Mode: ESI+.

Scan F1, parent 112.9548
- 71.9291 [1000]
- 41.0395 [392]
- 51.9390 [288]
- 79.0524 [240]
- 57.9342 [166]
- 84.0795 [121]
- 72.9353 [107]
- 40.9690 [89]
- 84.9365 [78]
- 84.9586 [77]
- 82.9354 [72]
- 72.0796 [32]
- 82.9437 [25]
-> Reads as inorganic or metal-containing ion. Estimated probability 0.65.

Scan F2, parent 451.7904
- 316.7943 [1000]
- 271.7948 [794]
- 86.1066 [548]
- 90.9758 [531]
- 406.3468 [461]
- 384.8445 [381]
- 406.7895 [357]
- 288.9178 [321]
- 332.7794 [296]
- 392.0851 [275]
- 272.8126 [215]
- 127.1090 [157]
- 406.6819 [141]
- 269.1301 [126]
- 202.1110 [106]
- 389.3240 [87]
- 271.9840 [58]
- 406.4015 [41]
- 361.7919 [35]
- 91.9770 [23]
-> Reads as inorganic or metal-containing ion. Estimated probability 0.65.

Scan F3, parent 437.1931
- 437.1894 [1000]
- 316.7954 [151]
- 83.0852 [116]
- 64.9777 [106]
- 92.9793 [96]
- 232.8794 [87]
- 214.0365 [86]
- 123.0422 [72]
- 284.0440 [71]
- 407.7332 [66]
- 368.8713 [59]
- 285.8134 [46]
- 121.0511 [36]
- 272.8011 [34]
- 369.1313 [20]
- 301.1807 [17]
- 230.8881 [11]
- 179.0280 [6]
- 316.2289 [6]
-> Low-mass fragments fit 121.0511 C5H5N4+, 83.0852 C6H11+.

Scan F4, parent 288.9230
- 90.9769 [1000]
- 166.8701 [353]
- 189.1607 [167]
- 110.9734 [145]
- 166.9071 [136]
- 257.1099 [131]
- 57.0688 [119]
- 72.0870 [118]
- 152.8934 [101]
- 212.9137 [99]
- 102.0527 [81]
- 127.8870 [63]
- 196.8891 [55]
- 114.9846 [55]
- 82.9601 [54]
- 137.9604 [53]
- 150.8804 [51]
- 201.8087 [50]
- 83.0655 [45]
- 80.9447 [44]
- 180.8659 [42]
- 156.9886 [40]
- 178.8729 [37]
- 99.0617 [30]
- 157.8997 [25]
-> Reads as inorganic or metal-containing ion. Estimated probability 0.65.

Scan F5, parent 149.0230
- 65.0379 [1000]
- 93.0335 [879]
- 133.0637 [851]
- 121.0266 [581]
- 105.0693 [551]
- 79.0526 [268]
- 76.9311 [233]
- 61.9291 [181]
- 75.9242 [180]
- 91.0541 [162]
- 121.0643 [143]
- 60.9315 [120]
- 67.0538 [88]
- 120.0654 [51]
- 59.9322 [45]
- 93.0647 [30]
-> Composition C8H5O3+; not identified further. Much of the strong signal is not assigned to this ion.

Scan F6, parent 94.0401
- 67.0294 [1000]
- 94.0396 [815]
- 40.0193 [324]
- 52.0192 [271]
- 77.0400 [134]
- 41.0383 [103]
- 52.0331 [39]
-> Ion formula probably C4H4N3+. The call may need more than this one scan. Estimated probability 0.81.
Candidates for C4H3N3 [M+H]+, with the chance of each: 1H-imidazole-5-carbonitrile, N#Cc1cnc[nH]1: 6% | 2-(aminomethylidene)propanedinitrile, N#CC(C#N)=CN: 5% | not listed: 89%
Annotated peaks: 67.0294 = C3H3N2+ (HCN lost) | 94.0396 = C4H4N3+ (precursor)

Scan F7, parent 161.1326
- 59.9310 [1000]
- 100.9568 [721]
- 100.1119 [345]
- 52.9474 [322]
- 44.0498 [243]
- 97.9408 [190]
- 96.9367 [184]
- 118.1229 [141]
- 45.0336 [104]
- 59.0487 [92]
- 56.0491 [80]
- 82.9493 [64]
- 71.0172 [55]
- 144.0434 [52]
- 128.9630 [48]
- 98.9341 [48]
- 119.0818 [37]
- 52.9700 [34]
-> No annotation.

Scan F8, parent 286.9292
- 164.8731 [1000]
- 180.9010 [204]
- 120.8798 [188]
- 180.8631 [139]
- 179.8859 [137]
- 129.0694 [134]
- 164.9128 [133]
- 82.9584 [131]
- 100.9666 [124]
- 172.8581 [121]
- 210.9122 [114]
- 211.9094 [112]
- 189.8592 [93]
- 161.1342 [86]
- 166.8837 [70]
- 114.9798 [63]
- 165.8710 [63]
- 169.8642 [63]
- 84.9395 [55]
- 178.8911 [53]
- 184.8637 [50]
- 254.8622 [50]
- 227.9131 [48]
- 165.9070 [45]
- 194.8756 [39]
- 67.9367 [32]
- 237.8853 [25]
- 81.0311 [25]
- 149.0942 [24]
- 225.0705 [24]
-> Reads as inorganic or metal-containing ion. Estimated probability 0.65.

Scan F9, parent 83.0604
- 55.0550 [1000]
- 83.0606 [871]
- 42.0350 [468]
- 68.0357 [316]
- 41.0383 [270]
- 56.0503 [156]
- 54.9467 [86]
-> Ion formula probably C4H7N2+. The call may need more than this one scan.

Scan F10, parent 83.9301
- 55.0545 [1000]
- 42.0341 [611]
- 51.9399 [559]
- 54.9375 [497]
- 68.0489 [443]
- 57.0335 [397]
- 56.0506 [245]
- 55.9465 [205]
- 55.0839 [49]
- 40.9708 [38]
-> No annotation.

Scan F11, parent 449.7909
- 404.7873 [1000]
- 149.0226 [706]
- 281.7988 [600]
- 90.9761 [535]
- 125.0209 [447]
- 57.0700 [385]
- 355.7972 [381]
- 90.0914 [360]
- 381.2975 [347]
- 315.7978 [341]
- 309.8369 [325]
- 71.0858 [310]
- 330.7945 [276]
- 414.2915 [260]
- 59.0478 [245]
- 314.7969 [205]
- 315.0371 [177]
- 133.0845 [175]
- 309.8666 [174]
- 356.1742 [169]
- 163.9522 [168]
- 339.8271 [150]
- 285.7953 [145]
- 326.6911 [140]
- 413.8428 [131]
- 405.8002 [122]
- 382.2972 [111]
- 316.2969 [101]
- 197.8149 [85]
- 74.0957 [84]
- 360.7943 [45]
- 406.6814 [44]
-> Mass differences fit CO2 to 405.8002. Low-mass fragments fit 90.0914 C4H12NO+, 71.0858 C5H11+, 57.0700 C4H9+.

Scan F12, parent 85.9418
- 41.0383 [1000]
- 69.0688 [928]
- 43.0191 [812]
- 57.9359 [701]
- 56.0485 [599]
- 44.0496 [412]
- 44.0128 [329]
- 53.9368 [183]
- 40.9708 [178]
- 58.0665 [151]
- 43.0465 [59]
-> No confident match or formula.

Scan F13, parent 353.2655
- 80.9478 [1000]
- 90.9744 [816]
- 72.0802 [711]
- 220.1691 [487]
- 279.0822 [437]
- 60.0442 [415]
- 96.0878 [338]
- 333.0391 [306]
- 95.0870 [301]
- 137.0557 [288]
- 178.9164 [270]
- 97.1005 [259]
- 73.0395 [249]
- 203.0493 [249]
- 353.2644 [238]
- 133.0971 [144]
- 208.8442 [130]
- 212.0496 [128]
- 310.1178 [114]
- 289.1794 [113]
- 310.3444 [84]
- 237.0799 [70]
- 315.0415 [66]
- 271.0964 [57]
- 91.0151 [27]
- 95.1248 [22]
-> Low-mass fragments fit 133.0971 C5H13N2O2+, 73.0395 C2H5N2O+, 72.0802 C4H10N+, 60.0442 C2H6NO+.

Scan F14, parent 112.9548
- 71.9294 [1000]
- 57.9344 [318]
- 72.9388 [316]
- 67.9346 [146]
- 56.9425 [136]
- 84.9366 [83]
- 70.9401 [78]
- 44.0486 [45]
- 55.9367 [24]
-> Reads as inorganic or metal-containing ion. Estimated probability 0.80.

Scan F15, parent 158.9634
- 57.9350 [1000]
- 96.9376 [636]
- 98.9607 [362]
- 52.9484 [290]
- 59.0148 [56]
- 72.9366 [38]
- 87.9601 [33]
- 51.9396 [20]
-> Reads as inorganic or metal-containing ion. Estimated probability 0.80.

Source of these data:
Organism: Homo sapiens
Acquired on: 6545 Q-TOF LC/MS
Title: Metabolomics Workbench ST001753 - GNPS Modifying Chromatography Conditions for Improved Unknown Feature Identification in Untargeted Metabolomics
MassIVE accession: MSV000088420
